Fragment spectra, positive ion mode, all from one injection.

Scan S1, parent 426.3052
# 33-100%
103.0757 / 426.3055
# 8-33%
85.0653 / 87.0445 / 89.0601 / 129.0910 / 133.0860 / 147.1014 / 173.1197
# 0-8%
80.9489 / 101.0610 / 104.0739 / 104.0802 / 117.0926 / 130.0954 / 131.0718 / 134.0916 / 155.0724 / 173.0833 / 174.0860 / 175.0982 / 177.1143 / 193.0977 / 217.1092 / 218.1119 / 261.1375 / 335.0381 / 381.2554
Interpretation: Low-mass fragments fit 89.0601 C4H9O2+, 87.0445 C4H7O2+. Possible markers: 89.0601 (polyethylene glycol unit). Elutes at 3.2 min.

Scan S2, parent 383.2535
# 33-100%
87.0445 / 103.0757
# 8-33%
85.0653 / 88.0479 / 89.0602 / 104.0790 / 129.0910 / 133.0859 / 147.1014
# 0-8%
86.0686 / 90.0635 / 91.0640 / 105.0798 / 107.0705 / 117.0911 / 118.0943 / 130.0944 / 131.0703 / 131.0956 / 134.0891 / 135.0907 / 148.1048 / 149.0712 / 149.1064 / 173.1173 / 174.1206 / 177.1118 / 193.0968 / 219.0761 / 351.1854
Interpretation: Low-mass fragments fit 89.0602 C4H9O2+, 87.0445 C4H7O2+. Possible markers: 89.0602 (polyethylene glycol unit). Elutes at 3.3 min.

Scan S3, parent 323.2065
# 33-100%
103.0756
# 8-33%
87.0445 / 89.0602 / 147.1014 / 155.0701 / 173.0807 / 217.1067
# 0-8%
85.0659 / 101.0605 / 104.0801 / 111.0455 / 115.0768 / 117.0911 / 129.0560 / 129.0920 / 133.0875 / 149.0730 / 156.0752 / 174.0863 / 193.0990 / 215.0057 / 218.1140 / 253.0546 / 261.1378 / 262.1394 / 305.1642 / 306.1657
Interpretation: Main product ions: 147.1014 C7H15O3+, 103.0756 C5H11O2+. Ion C15H31O7+, likely [M+H]+ of C15H30O7; structure open. Elutes at 3.3 min.

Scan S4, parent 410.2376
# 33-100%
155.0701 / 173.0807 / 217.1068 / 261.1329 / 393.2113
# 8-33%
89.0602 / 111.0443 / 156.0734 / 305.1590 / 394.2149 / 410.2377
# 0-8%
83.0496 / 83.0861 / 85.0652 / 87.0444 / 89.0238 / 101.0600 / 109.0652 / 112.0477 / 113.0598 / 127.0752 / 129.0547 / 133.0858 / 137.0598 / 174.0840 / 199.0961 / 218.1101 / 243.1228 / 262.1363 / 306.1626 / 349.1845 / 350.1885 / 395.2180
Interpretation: Precursor loses NH3 to 393.2113. Ion C18H36NO9+, likely [M+NH4]+ of C18H32O9; structure open. Elutes at 3.3 min.
Chance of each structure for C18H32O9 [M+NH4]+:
O=C1CCCCC(=O)OCCOCCOCCOCCOCCOCCO1 (in silico): 12%
other: 88%

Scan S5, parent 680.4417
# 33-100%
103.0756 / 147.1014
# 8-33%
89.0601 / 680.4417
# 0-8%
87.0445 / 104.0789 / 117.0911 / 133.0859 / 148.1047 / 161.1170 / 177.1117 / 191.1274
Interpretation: Tentatively COCCOCCOCCOCCOCCOCCOCCOCCOCCOCCOCCOCCOCCOCCOC (C30H62O15, [M+NH4]+). Elutes at 3.3 min.
Chance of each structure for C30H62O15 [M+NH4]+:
COCCOCCOCCOCCOCCOCCOCCOCCOCCOCCOCCOCCOCCOCCOC: 60%
other: 40%

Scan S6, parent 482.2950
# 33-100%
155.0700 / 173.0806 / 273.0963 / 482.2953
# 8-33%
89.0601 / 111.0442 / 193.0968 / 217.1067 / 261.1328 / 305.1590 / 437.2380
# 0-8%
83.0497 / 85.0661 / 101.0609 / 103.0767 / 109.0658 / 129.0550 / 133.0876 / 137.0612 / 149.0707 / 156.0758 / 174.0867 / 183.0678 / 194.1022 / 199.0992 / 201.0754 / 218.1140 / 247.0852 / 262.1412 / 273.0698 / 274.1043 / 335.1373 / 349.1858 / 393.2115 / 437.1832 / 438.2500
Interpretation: Precursor loses C2H7N to 437.2380. Ion formula probably C22H44NO10+. Elutes at 3.3 min.

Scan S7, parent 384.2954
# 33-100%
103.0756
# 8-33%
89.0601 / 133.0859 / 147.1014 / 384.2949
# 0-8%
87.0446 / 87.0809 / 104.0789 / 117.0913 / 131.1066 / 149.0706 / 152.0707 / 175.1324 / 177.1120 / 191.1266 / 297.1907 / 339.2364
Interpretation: Ion C18H42NO7+, likely [M+NH4]+ of C18H38O7; structure open. Elutes at 3.3 min.
Chance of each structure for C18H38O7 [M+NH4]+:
CCCCCOCCOCCOCCOCCOCCOCCOC: 18%
CCC(C)COCCOCCOCCOCCOCCOCCOC: 14%
CC(C)OCCOCCOCCOCCOCCOCCOC(C)C: 6%
COCCOCCOCCOCCOCCOCCOCCC(C)C: 5%
other: 57%

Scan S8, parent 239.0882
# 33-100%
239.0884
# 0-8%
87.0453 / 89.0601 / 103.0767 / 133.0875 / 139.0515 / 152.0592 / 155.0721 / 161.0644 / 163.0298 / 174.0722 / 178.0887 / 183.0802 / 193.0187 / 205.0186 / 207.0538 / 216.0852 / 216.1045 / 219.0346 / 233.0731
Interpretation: The ion is C10H16NaO5+. Another ion of the same compound would help confirm this. Elutes at 3.3 min.

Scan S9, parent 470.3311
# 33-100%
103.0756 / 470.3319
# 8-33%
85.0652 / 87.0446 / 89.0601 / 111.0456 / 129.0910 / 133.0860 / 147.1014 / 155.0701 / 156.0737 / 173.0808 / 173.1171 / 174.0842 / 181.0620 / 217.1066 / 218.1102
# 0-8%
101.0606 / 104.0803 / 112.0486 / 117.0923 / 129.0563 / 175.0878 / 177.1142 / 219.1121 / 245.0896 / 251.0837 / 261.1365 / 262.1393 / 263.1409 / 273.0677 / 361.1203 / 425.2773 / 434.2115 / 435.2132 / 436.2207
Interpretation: Low-mass fragments fit 117.0923 C6H13O2+, 89.0601 C4H9O2+, 87.0446 C4H7O2+. Possible markers: 89.0601 (polyethylene glycol unit). Elutes at 3.3 min.

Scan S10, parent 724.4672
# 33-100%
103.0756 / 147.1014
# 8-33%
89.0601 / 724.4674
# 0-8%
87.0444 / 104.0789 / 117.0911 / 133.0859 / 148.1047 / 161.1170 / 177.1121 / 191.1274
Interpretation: Tentatively COCCOCCOCCOCCOCCOCCOCCOCCOCCOCCOCCOCCOCCOCCOCCOC (C32H66O16, [M+NH4]+). Elutes at 3.4 min.
Chance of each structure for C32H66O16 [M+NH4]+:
COCCOCCOCCOCCOCCOCCOCCOCCOCCOCCOCCOCCOCCOCCOCCOC: 67%
other: 33%

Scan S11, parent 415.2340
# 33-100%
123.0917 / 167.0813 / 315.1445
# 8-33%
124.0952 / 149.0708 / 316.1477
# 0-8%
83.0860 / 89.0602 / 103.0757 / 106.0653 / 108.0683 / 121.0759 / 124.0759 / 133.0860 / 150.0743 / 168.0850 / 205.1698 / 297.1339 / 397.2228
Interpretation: Fragment formulas: 315.1445 C16H19N4O3+, 167.0813 C8H11N2O2+, 149.0708 C8H9N2O+, 123.0917 C7H11N2+, 83.0860 C6H11+. Ion formula probably C22H31N4O4+. Elutes at 3.4 min.

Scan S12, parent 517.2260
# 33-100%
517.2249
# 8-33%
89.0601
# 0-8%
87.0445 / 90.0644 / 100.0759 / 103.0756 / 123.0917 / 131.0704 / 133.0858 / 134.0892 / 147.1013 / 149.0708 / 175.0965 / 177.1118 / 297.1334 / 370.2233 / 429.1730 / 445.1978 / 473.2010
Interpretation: Low-mass fragments fit 123.0917 C7H11N2+, 89.0601 C4H9O2+, 87.0445 C4H7O2+. Possible markers: 89.0601 (polyethylene glycol unit). Candidate ion formulas, none certain: C19H37N2O14+ (score 0.19, explains 85%). Elutes at 3.4 min.

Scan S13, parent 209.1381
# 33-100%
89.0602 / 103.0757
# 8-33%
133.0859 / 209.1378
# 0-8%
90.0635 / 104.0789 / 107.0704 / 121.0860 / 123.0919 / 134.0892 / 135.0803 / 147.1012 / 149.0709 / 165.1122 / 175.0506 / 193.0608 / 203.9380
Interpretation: Peaks explained: 147.1012 C7H15O3+, 103.0757 C5H11O2+, 89.0602 C4H9O2+. [M+H]+ of C9H20O5; a weak lead is COCCOCCOCCOCCO or something close to it. Elutes at 3.4 min.
Chance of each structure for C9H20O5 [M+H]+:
COCCOCCOCCOCCO: 49%
other: 51%

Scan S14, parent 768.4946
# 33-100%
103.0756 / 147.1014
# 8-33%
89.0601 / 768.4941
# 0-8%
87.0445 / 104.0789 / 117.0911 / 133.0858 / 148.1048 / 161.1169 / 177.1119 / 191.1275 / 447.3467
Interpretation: Tentatively COCCOCCOCCOCCOCCOCCOCCOCCOCCOCCOCCOCCOCCOCCOCCOCCOC (C34H70O17, [M+NH4]+). Elutes at 3.4 min.
Chance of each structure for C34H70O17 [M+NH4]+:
COCCOCCOCCOCCOCCOCCOCCOCCOCCOCCOCCOCCOCCOCCOCCOCCOC: 64%
other: 36%

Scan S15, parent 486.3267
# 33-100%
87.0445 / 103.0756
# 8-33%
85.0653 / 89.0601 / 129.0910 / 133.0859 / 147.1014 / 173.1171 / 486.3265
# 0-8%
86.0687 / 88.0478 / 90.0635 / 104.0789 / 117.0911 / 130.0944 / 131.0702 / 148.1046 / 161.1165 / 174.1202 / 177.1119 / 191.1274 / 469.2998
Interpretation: Assigned ions: 147.1014 C7H15O3+, 103.0756 C5H11O2+, 87.0445 C4H7O2+. Tentatively C=CCOCCOCCOCCOCCOCCOCCOCCOCCOCCOC (C22H44O10, [M+NH4]+). Elutes at 3.4 min.
Chance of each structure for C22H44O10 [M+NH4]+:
C=CCOCCOCCOCCOCCOCCOCCOCCOCCOCCOC: 61%
other: 39%

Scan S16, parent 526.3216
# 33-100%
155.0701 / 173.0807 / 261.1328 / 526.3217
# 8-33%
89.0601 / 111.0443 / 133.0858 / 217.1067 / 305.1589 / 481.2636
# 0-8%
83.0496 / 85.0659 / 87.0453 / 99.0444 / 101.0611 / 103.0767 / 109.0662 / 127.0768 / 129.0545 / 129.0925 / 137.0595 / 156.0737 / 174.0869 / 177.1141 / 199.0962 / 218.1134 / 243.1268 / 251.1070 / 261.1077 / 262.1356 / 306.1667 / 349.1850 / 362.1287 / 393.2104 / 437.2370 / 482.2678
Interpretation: Precursor loses C2H7N to 481.2636. Ion formula probably C24H48NO11+. Elutes at 3.4 min.

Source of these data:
Organism: Homo sapiens
Mass spectrometer: Q Exactive
Preparation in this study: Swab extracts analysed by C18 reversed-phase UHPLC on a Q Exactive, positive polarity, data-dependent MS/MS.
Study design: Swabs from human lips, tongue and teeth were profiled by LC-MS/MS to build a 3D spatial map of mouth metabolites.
Material: mouth swab
Method: C18 RP-UHPLC, Q Exactive, positive mode
Data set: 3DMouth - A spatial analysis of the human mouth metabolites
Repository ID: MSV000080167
